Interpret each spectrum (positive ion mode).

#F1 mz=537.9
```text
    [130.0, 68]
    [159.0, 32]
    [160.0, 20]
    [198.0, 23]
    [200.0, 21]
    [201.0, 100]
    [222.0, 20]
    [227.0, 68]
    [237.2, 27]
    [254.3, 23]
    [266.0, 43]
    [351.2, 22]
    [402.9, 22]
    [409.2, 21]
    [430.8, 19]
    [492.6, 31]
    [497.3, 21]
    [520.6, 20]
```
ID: Likely inorganic or metal-containing ion. Estimated probability 0.65. Eluted at 764 s.

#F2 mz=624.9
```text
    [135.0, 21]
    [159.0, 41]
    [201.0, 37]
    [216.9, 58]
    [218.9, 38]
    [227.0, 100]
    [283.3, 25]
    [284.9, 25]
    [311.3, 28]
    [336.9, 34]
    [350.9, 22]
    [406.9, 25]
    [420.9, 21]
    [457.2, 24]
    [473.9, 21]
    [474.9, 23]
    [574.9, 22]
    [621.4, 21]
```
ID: Likely inorganic or metal-containing ion. Estimated probability 0.65. Eluted at 765 s.

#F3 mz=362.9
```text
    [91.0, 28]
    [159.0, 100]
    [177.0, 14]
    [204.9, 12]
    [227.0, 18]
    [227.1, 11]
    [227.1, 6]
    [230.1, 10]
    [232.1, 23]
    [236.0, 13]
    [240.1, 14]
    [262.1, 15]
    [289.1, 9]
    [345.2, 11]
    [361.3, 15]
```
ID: Likely inorganic or metal-containing ion. This scan alone may not settle the call. Estimated probability 0.78. Eluted at 765 s.

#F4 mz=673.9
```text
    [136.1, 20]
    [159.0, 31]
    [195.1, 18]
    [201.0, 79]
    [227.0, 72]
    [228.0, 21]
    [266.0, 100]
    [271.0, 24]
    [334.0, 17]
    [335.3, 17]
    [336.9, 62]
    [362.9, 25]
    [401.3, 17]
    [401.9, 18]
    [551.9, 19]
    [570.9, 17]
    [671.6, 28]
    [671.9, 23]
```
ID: Likely inorganic or metal-containing ion. Estimated probability 0.65. Eluted at 765 s.

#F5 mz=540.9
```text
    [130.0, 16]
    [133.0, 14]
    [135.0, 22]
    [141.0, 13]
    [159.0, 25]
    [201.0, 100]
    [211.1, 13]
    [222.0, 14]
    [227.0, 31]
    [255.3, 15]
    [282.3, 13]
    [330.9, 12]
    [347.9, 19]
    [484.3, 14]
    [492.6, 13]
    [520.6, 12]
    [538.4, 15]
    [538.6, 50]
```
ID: Likely inorganic or metal-containing ion. Estimated probability 0.65. Eluted at 767 s.

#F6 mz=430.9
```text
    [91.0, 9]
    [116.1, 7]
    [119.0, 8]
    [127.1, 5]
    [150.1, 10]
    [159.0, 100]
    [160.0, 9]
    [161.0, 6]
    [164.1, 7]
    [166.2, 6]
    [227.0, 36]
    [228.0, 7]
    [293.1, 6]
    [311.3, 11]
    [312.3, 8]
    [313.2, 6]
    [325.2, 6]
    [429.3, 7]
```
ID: Likely inorganic or metal-containing ion. Estimated probability 0.80. Eluted at 768 s.

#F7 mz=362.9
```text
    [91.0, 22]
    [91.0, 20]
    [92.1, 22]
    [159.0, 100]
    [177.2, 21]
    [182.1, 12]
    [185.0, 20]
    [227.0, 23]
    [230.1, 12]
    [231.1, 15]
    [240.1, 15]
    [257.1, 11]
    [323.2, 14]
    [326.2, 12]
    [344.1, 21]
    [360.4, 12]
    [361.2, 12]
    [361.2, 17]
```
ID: Likely inorganic or metal-containing ion. This scan alone may not settle the call. Estimated probability 0.78. Eluted at 768 s.

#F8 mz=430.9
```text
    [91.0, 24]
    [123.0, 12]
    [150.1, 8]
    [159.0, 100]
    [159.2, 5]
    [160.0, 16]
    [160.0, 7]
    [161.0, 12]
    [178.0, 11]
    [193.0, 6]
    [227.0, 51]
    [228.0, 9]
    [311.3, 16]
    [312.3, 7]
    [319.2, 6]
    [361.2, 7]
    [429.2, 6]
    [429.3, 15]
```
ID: Likely inorganic or metal-containing ion. Estimated probability 0.80. Eluted at 769 s.

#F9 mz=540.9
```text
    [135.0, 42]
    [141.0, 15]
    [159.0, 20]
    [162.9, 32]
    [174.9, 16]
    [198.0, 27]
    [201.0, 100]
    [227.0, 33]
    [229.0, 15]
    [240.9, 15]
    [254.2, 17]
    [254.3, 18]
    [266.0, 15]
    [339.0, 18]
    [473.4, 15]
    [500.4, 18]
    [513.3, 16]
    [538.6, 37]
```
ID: Likely inorganic or metal-containing ion. Estimated probability 0.65. Eluted at 770 s.

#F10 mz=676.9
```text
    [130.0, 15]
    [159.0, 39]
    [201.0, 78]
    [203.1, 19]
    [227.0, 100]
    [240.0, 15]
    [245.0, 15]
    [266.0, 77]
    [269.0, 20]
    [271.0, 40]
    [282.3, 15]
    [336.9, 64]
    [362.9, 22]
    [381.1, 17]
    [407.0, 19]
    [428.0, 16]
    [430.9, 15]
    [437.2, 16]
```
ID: Likely inorganic or metal-containing ion. Estimated probability 0.65. Eluted at 770 s.

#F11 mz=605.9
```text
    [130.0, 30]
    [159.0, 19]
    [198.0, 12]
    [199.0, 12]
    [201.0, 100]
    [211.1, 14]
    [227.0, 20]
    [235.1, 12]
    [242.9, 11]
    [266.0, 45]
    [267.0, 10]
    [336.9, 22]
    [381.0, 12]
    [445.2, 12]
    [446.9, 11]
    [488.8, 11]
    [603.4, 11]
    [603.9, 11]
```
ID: Likely inorganic or metal-containing ion. Estimated probability 0.65. Eluted at 773 s.

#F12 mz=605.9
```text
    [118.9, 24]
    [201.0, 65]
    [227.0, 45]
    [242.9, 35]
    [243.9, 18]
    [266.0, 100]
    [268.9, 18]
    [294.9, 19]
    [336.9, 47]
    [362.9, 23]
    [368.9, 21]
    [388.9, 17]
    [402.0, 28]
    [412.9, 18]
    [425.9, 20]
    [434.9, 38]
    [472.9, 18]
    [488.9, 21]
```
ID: Likely inorganic or metal-containing ion. Estimated probability 0.65. Eluted at 775 s.

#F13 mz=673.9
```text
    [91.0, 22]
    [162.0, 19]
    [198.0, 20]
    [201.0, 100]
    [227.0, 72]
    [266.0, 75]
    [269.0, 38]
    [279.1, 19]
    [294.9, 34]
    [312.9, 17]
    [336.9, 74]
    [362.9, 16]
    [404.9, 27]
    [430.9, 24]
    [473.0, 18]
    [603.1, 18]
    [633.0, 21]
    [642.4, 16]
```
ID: Likely inorganic or metal-containing ion. Estimated probability 0.65. Eluted at 776 s.

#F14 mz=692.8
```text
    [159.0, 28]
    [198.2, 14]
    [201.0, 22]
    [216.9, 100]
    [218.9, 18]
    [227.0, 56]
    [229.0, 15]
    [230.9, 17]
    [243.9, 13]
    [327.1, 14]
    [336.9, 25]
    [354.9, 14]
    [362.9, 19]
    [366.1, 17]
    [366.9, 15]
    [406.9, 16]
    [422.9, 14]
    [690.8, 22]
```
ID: Likely inorganic or metal-containing ion. Estimated probability 0.65. Eluted at 776 s.

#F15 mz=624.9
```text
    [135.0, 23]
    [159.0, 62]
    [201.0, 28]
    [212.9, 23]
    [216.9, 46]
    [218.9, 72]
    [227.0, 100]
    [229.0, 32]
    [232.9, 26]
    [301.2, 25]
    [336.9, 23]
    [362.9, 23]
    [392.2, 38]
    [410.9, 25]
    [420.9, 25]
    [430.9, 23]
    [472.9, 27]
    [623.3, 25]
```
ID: Likely inorganic or metal-containing ion. Estimated probability 0.65. Eluted at 781 s.

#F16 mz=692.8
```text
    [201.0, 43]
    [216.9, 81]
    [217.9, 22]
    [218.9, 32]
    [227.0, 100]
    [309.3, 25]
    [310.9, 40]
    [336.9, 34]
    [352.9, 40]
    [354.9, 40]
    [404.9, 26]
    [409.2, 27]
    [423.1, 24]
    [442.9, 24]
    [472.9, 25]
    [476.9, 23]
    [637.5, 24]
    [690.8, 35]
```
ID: Likely inorganic or metal-containing ion. Estimated probability 0.65. Eluted at 782 s.

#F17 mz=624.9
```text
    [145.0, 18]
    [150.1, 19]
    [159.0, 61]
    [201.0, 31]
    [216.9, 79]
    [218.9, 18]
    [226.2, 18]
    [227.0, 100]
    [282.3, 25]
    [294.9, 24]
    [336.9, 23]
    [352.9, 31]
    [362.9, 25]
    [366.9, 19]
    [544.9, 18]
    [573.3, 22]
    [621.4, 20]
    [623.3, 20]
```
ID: Likely inorganic or metal-containing ion. Estimated probability 0.65. Eluted at 784 s.

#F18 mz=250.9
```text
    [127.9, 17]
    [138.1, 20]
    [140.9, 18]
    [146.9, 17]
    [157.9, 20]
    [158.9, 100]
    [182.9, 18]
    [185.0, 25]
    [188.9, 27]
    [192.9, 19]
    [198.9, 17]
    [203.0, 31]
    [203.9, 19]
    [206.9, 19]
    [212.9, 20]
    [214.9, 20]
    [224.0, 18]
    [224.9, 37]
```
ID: Likely inorganic or metal-containing ion. Estimated probability 0.65. Eluted at 795 s.

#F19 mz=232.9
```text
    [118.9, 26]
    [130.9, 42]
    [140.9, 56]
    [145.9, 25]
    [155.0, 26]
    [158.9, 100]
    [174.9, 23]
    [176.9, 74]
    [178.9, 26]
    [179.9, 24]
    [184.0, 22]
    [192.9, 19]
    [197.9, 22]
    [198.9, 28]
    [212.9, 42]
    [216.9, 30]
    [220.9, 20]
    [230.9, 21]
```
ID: Likely inorganic or metal-containing ion. Estimated probability 0.65. Eluted at 795 s.

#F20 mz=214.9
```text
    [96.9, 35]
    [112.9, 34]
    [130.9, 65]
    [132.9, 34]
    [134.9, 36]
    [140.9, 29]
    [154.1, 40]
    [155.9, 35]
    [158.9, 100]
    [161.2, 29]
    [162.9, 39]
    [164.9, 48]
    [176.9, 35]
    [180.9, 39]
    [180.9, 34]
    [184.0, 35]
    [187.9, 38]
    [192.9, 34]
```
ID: Likely inorganic or metal-containing ion. Estimated probability 0.65. Eluted at 795 s.

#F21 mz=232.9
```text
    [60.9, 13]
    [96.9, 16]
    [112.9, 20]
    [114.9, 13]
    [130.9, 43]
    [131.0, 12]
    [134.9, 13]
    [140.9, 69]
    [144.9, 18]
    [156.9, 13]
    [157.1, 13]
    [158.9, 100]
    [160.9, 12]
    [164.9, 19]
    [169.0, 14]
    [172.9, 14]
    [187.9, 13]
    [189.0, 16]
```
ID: Likely inorganic or metal-containing ion. Estimated probability 0.65. Eluted at 796 s.

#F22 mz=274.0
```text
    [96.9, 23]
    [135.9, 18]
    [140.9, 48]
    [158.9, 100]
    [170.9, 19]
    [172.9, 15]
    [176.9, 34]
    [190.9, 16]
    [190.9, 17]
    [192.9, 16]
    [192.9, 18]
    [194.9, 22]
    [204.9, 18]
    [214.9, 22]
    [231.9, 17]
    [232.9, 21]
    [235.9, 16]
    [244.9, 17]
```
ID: Likely inorganic or metal-containing ion. Estimated probability 0.65. Eluted at 798 s.

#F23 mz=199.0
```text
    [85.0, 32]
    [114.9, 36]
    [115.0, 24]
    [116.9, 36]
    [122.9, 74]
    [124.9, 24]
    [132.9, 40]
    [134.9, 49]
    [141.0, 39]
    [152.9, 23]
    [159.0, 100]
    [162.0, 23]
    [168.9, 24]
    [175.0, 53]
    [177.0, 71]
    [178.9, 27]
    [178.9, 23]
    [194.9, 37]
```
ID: Likely inorganic or metal-containing ion. Estimated probability 0.65. Eluted at 800 s.

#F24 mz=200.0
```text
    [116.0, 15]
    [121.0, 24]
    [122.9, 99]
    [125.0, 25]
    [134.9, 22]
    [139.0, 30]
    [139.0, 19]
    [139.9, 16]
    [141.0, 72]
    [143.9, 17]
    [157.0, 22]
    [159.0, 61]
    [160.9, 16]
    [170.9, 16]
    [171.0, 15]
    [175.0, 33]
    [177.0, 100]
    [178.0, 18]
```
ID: Likely inorganic or metal-containing ion. Estimated probability 0.65. Eluted at 803 s.

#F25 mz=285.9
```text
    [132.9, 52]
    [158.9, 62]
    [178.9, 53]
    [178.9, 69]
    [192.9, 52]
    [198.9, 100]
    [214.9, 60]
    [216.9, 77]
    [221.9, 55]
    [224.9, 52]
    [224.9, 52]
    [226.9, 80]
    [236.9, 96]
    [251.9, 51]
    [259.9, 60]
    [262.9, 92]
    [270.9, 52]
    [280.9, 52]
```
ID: Likely inorganic or metal-containing ion. Estimated probability 0.65. Eluted at 804 s.

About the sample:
Organism: Homo sapiens
MS platform: maXis
Preparation in this study: Sputum extracted sequentially with ethyl acetate then methanol, dried, redissolved in methanol. Bruker maXis qTOF, water/acetonitrile gradient with 0.1% formic acid, positive mode data-dependent MS/MS.
Clinical group: cystic fibrosis
Method: maXis qTOF, positive mode
Extract: ethyl acetate then methanol
Material: sputum
Project: 4y longitudinal
Tags: cystic fibrosis, sputum
MassIVE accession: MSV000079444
